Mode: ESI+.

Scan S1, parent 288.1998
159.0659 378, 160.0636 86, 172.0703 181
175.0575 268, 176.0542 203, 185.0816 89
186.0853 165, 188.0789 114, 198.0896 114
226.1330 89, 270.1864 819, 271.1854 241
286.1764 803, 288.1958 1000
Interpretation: Composition C18H26NO2+; not identified further. This scan alone may not settle the call. Some main peaks are unassigned, so the spectrum may be mixed. Retention time: 3.7 min.

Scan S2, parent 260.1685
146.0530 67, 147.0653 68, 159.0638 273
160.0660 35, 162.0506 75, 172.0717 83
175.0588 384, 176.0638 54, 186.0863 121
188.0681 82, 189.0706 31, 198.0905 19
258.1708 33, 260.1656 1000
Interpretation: Probably not a sample metabolite as such: calcium adduct ion, CaC15H26N+. Retention time: 3.8 min.

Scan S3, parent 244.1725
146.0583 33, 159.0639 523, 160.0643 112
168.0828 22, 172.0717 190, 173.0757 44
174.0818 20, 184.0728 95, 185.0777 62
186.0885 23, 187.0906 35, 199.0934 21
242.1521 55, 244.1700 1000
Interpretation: Best ion formula, uncertain: C16H22NO+. This scan alone may not settle the call. Retention time: 3.8 min.

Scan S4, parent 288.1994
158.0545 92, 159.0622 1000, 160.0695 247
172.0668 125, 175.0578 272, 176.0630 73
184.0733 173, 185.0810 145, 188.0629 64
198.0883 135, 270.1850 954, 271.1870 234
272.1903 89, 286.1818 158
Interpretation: Best ion formula, uncertain: C18H26NO2+. This scan alone may not settle the call. Some main peaks are unassigned, so the spectrum may be mixed. Retention time: 3.8 min.

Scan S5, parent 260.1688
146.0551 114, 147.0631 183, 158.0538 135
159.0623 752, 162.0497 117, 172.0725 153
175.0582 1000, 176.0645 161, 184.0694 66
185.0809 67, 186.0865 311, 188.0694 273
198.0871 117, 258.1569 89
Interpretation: Probably not a sample metabolite as such: calcium adduct ion, CaC15H26N+. This scan alone may not settle the call. Retention time: 3.9 min.

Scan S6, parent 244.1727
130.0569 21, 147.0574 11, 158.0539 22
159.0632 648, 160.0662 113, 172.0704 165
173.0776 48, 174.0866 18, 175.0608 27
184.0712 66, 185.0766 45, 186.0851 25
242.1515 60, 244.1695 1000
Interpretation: Best ion formula, uncertain: C16H22NO+. This scan alone may not settle the call. Retention time: 3.9 min.

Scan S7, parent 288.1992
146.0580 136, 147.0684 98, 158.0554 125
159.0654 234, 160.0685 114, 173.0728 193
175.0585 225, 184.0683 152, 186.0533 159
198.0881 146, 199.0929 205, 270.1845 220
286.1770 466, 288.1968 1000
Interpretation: Best ion formula, uncertain: C18H26NO2+. This scan alone may not settle the call. Some main peaks are unassigned, so the spectrum may be mixed. Retention time: 3.9 min.

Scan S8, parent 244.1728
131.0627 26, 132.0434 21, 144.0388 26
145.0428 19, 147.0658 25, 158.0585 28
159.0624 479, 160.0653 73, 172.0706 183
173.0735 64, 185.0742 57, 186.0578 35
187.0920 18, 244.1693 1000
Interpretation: Best ion formula, uncertain: C16H22NO+. Retention time: 4.0 min.

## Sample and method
Organism: Pseudomonas aeruginosa
Mass spectrometer: microTOF LC
Preparation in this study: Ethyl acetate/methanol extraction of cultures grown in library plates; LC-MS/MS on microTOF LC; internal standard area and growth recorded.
Strain: PA14
Extract: ethyl acetate/methanol
Genotype: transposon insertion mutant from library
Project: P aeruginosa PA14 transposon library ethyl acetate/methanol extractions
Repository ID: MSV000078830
